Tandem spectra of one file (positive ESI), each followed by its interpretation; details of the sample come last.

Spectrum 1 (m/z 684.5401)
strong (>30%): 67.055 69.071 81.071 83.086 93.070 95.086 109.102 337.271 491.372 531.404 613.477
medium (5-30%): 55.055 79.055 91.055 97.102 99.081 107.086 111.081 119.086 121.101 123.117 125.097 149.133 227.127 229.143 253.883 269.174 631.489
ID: Fragments with one fitting formula: 149.133 C11H17+, 125.097 C8H13O+, 123.117 C9H15+, 121.101 C9H13+, 119.086 C9H11+, 111.081 C7H11O+, 109.102 C8H13+, 107.086 C8H11+, 99.081 C6H11O+, 97.102 C7H13+, 95.086 C7H11+, 93.070 C7H9+, 91.055 C7H7+, 81.071 C6H9+. No confident formula. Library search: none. CE 27.5.

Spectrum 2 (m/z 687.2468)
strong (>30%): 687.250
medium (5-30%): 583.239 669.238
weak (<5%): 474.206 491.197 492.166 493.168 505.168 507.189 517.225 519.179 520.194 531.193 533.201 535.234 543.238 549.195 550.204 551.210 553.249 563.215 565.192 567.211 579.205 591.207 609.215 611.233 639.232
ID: Mass differences fit H2O to 669.238. No confident formula. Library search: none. CE 27.5.

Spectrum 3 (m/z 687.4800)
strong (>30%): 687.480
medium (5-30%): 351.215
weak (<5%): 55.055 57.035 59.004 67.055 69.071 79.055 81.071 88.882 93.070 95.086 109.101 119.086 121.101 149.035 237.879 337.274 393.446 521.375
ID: Fragments with one fitting formula: 121.101 C9H13+, 119.086 C9H11+, 109.101 C8H13+, 95.086 C7H11+, 93.070 C7H9+. No confident formula. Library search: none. CE 27.5.

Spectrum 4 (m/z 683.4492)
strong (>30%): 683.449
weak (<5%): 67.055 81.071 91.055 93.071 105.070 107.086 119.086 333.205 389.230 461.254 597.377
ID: Tentative composition C39H64NaO8+. (p = 0.53). CE 27.5.
Annotated peaks: m/z 683.449 precursor; m/z 597.377 C34H54NaO7+ (loss of C5H10O); m/z 461.254 C26H37O7+; m/z 389.230 C21H34NaO5+; m/z 333.205 C18H30NaO4+; m/z 119.086 C9H11+; m/z 107.086 C8H11+; m/z 105.070 C8H9+; m/z 93.071 C7H9+; m/z 91.055 C7H7+; m/z 81.071 C6H9+; m/z 67.055 C5H7+

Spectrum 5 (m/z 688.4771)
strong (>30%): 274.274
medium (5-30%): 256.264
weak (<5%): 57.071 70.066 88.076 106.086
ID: Ranked ion formulas (unconfirmed): C40H66NO8+, score 0.57. If right, neutral C40H65NO8, [M+H]+. Under C40H66NO8+: fragments: 274.274 C16H36NO2+, 256.264 C16H34NO+, 88.076 C4H10NO+. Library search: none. CE 27.5.

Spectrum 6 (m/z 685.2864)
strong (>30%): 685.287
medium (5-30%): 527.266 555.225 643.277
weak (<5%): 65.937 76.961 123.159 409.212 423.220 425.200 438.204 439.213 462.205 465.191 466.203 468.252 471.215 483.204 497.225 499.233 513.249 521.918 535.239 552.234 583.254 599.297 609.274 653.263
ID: Mass differences fit CH4O to 653.263, C2H2O to 643.277. Ranked ion formulas (unconfirmed): C37H41N4O9+, score 0.19. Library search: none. CE 27.5.

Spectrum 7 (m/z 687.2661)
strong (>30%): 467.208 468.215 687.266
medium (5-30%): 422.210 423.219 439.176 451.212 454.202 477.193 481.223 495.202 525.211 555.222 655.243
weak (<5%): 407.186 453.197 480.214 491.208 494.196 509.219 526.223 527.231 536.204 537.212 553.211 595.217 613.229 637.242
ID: Mass differences fit CH4O to 655.243. Ranked ion formulas (unconfirmed): C36H39N4O10+, score 0.14. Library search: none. CE 27.5.

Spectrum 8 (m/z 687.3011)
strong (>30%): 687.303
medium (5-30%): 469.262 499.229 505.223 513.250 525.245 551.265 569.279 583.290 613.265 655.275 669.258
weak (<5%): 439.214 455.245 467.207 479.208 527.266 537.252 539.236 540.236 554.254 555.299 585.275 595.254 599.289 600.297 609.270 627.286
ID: Mass differences fit CH4O to 655.275. No confident formula. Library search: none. CE 27.5.

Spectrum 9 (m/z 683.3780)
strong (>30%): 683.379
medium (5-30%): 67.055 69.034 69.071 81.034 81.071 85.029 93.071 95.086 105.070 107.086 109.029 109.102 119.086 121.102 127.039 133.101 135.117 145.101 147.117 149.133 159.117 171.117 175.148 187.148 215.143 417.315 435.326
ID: Ranked ion formulas (unconfirmed): C39H55O10+, score 0.81. If right, neutral C39H54O10, [M+H]+. Under C39H55O10+: peaks explained: 435.326 C30H43O2+, 417.315 C30H41O+, 215.143 C15H19O+, 187.148 C14H19+, 175.148 C13H19+, 171.117 C13H15+, 159.117 C12H15+, 149.133 C11H17+, 147.117 C11H15+, 145.101 C11H13+, 135.117 C10H15+, 133.101 C10H13+, 127.039 C6H7O3+, 121.102 C9H13+, 119.086 C9H11+, 109.102 C8H13+, 109.029 C6H5O2+, 107.086 C8H11+, 105.070 C8H9+, 95.086 C7H11+, 93.071 C7H9+, 85.029 C4H5O2+, 81.071 C6H9+, 81.034 C5H5O+, 69.071 C5H9+, 69.034 C4H5O+, 67.055 C5H7+. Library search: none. CE 27.5.

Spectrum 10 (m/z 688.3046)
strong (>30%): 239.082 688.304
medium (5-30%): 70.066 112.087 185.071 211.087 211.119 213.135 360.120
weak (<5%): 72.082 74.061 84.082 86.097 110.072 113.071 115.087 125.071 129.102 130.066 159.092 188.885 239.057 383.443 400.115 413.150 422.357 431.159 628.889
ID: Fragments with one fitting formula: 130.066 C9H8N+, 129.102 C6H13N2O+, 112.087 C5H10N3+. No confident formula. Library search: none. CE 27.5.

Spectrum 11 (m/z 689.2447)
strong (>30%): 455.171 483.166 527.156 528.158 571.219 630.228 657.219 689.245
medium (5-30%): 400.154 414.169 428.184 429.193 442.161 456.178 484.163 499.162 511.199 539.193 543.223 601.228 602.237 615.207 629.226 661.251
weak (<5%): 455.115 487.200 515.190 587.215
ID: Mass differences fit CH4O to 657.219, C2H4O2 to 629.226. No confident formula. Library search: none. CE 27.5.

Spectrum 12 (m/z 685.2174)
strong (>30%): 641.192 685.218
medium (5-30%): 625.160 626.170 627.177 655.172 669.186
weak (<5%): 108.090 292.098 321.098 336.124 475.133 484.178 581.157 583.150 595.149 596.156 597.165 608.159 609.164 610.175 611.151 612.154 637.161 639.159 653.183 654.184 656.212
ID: Ranked ion formulas (unconfirmed): C32H37N4O11S+, score 0.08. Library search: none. CE 27.5.

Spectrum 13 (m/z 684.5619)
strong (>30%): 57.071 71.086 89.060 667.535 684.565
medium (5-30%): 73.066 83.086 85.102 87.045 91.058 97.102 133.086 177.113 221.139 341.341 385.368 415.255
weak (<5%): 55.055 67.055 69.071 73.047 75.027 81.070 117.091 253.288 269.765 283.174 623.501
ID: Tentatively CCCCCCCCCCCCCCCCCCOCCOCCOCCOCCOCCOCCOCCOCCOCCO or a related isomer (C36H74O10, [M+NH4]+). Likely class: Organooxygen compounds. (p = 0.54). CE 27.5.
Annotated peaks: m/z 684.565 precursor; m/z 667.535 C36H75O10+ (loss of NH3); m/z 415.255 C18H39O10+; m/z 341.341 C22H45O2+; m/z 97.102 C7H13+; m/z 87.045 C4H7O2+; m/z 85.102 C6H13+; m/z 83.086 C6H11+; m/z 73.066 C4H9O+; m/z 71.086 C5H11+; m/z 57.071 C4H9+
Possible structures for C36H74O10 [M+NH4]+ (probability): CCCCCCCCCCCCCCCCCCOCCOCCOCCOCCOCCOCCOCCOCCOCCO 0.54; something else 0.46

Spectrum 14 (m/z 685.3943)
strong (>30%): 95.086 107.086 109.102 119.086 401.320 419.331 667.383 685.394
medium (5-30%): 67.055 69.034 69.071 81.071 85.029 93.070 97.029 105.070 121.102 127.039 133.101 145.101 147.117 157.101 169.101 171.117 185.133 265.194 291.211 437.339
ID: Tentative composition C39H57O10+. (p = 0.79). CE 27.5.
Annotated peaks: m/z 685.394 precursor; m/z 667.383 C39H55O9+ (loss of H2O); m/z 419.331 C30H43O+; m/z 401.320 C30H41+; m/z 291.211 C22H27+; m/z 185.133 C14H17+; m/z 171.117 C13H15+; m/z 169.101 C13H13+; m/z 157.101 C12H13+; m/z 147.117 C11H15+; m/z 145.101 C11H13+; m/z 133.101 C10H13+; m/z 127.039 C6H7O3+; m/z 121.102 C9H13+; m/z 119.086 C9H11+; m/z 109.102 C8H13+; m/z 107.086 C8H11+; m/z 105.070 C8H9+; m/z 97.029 C5H5O2+; m/z 95.086 C7H11+; m/z 93.070 C7H9+; m/z 85.029 C4H5O2+; m/z 81.071 C6H9+; m/z 69.071 C5H9+; m/z 69.034 C4H5O+; m/z 67.055 C5H7+

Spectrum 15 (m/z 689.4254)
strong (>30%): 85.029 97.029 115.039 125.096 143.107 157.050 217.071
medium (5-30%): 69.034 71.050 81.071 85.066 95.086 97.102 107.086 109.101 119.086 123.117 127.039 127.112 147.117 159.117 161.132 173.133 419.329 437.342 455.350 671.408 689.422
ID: Likely formula C39H60O10 ([M+H]+, ion C39H61O10+). Likely class: Steroids and steroid derivatives. (p = 0.83). CE 27.5.
Annotated peaks: m/z 689.422 precursor; m/z 437.342 C30H45O2+; m/z 217.071 C9H13O6+; m/z 173.133 C13H17+; m/z 161.132 C12H17+; m/z 159.117 C12H15+; m/z 157.050 C7H9O4+; m/z 147.117 C11H15+; m/z 143.107 C8H15O2+; m/z 127.112 C8H15O+; m/z 127.039 C6H7O3+; m/z 125.096 C8H13O+; m/z 123.117 C9H15+; m/z 119.086 C9H11+; m/z 115.039 C5H7O3+; m/z 109.101 C8H13+; m/z 107.086 C8H11+; m/z 97.102 C7H13+; m/z 97.029 C5H5O2+; m/z 95.086 C7H11+; m/z 85.066 C5H9O+; m/z 85.029 C4H5O2+; m/z 81.071 C6H9+; m/z 71.050 C4H7O+; m/z 69.034 C4H5O+

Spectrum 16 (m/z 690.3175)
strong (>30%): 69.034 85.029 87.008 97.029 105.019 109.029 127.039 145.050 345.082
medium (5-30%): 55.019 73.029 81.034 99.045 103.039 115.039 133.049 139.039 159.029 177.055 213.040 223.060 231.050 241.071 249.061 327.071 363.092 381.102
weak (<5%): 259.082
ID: Likely formula C28H48O18 ([M+NH4]+, ion C28H52NO18+). (p = 0.81). CE 27.5.
Annotated peaks: m/z 381.102 C14H21O12+; m/z 363.092 C14H19O11+; m/z 345.082 C14H17O10+; m/z 327.071 C14H15O9+; m/z 249.061 C9H13O8+; m/z 241.071 C11H13O6+; m/z 231.050 C9H11O7+; m/z 223.060 C11H11O5+; m/z 213.040 C9H9O6+; m/z 177.055 C10H9O3+; m/z 159.029 C6H7O5+; m/z 145.050 C6H9O4+; m/z 139.039 C7H7O3+; m/z 133.049 C5H9O4+; m/z 127.039 C6H7O3+; m/z 115.039 C5H7O3+; m/z 109.029 C6H5O2+; m/z 105.019 C3H5O4+; m/z 103.039 C4H7O3+; m/z 99.045 C5H7O2+; m/z 97.029 C5H5O2+; m/z 87.008 C3H3O3+; m/z 85.029 C4H5O2+; m/z 81.034 C5H5O+; m/z 73.029 C3H5O2+; m/z 69.034 C4H5O+; m/z 55.019 C3H3O+

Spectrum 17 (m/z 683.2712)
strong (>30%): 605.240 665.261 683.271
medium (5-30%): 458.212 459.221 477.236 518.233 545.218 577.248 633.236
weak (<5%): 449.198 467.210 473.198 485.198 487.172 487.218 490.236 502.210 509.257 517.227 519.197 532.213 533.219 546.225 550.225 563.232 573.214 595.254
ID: Mass differences fit H2O to 665.261. Ranked ion formulas (unconfirmed): C34H40FN4O10+, score 0.73; C37H39N4O9+, score 0.25. If right, neutral C34H39FN4O10, [M+H]+. Under C34H40FN4O10+: assigned ions: 665.261 C34H38FN4O9+, 633.236 C33H34FN4O8+, 563.232 C30H32FN4O6+, 550.225 C31H33FNO7+, 532.213 C31H31FNO6+, 519.197 C25H31N2O10+, 487.218 C33H28FN2O+, 467.210 C25H28FN4O4+, 459.221 C27H28FN4O2+. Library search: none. CE 27.5.

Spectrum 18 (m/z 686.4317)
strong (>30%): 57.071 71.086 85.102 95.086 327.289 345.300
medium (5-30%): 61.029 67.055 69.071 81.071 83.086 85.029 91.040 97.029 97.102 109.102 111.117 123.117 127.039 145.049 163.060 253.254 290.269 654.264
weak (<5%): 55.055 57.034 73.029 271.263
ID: Tentative composition C32H64NO14+. CE 27.5.
Annotated peaks: m/z 345.300 C20H41O4+; m/z 327.289 C20H39O3+; m/z 290.269 C16H36NO3+; m/z 253.254 C17H33O+; m/z 163.060 C6H11O5+; m/z 145.049 C6H9O4+; m/z 127.039 C6H7O3+; m/z 123.117 C9H15+; m/z 111.117 C8H15+; m/z 109.102 C8H13+; m/z 97.102 C7H13+; m/z 97.029 C5H5O2+; m/z 95.086 C7H11+; m/z 91.040 C3H7O3+; m/z 85.102 C6H13+; m/z 85.029 C4H5O2+; m/z 83.086 C6H11+; m/z 81.071 C6H9+; m/z 73.029 C3H5O2+; m/z 71.086 C5H11+; m/z 69.071 C5H9+; m/z 67.055 C5H7+; m/z 61.029 C2H5O2+; m/z 57.071 C4H9+

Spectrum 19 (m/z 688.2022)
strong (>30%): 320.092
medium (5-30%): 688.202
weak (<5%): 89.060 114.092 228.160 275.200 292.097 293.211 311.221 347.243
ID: Ranked ion formulas (unconfirmed): C34H35NNaO13+, score 0.10. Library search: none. CE 27.5.

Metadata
Species named by the depositors: Astragalus membranaceus
Mass spectrometer: Q Exactive
Data set: Reference metabolome of Astragalus membranaceus, several tissues, redundant spectra removed
